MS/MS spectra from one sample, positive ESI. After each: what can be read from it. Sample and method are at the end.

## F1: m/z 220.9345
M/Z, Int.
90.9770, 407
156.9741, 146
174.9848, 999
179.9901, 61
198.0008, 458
Likely inorganic or metal-containing ion. RT = 218 s

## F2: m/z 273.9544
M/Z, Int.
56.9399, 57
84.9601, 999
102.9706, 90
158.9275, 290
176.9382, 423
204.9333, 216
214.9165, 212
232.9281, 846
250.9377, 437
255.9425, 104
Likely inorganic or metal-containing ion. RT = 216 s

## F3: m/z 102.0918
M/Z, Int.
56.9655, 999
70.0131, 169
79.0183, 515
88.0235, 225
Ion formula probably C5H12NO+. Another ion of the same compound would help confirm this. Some main peaks are unassigned, so the spectrum may be mixed. RT = 216 s

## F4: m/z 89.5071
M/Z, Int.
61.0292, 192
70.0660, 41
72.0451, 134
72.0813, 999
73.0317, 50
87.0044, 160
Formula: undetermined. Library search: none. RT = 221 s

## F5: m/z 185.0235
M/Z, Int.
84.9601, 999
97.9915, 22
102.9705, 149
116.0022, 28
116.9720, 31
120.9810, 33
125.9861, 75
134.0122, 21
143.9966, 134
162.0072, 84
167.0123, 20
Probably not a sample metabolite as such: calcium adduct ion, CaC5H9N2O3+. RT = 220 s

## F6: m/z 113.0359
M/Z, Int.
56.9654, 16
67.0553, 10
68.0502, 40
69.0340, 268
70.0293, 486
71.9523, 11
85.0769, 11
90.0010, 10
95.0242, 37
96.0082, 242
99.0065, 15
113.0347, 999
Neutral losses: HNCO to 70.0293. Main product ions: 96.0082 C4H2NO2+, 95.0242 C4H3N2O+, 70.0293 C3H4NO+. [M+H]+ of C4H4N2O2; best candidate, uncertain: Uracil, O=c1cc[nH]c(=O)[nH]1. RT = 217 s.
Possible structures for C4H4N2O2 [M+H]+ (probability): Uracil, O=c1cc[nH]c(=O)[nH]1: 0.52 | something else: 0.48

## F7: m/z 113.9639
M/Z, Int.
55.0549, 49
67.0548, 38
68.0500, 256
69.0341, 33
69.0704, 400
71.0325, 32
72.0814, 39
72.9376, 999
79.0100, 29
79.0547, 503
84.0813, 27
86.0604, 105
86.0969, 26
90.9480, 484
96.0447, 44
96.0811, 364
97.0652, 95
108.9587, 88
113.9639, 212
Probably not a sample metabolite as such: iron adduct ion, FeC2H4NO+. RT = 222 s

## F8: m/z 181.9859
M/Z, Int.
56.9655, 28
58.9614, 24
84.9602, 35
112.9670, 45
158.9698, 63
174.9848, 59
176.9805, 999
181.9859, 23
Likely inorganic or metal-containing ion. RT = 219 s

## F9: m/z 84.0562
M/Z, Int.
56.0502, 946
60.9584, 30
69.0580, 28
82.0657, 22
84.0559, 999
Ion formula probably C3H6N3+. This scan alone may not settle the call. RT = 218 s

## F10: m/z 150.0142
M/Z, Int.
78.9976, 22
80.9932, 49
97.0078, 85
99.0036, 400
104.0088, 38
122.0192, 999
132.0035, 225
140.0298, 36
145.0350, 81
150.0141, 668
Neutral losses: H2O to 132.0035, CO to 122.0192. Formula: undetermined. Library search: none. RT = 223 s

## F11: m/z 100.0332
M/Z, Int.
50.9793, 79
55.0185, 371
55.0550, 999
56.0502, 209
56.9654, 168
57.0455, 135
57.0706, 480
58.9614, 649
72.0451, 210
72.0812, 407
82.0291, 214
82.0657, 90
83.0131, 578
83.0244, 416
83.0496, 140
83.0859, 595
Small ions: 55.0550 C4H7+. Formula: undetermined. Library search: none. RT = 219 s

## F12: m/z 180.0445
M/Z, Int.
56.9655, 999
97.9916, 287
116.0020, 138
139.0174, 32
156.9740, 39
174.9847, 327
Probably not a sample metabolite as such: calcium adduct ion, CaC6H10N3O+. RT = 223 s

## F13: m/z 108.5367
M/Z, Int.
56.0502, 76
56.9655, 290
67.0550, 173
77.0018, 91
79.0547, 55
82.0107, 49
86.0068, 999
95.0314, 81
Formula: undetermined. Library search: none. RT = 224 s

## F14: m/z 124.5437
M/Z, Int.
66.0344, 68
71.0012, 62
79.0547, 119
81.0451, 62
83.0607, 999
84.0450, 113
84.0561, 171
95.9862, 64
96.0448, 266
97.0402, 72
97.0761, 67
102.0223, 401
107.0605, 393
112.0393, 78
Formula: undetermined. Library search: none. RT = 217 s

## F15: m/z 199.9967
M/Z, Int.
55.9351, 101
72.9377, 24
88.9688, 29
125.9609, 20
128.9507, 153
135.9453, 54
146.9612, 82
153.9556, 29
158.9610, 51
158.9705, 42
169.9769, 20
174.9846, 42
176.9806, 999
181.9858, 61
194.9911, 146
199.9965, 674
Likely inorganic or metal-containing ion. RT = 220 s

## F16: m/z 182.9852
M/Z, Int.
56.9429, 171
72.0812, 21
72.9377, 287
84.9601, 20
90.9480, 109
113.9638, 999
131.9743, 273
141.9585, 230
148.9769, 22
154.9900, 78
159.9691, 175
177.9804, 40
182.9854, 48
Likely inorganic or metal-containing ion. RT = 219 s

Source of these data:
MS platform: Q Exactive Plus
Sample metadata: material: backyard soil; extract: methanol/dichloromethane/ethyl acetate/acetonitrile 1:1:1:1; setting: city: Norman; method: C18 reverse phase, positive mode, Q Exactive Plus; state: OK
Title: Universtiy of Oklahoma USA soils 2019
Tags: soil, citizen science
MassIVE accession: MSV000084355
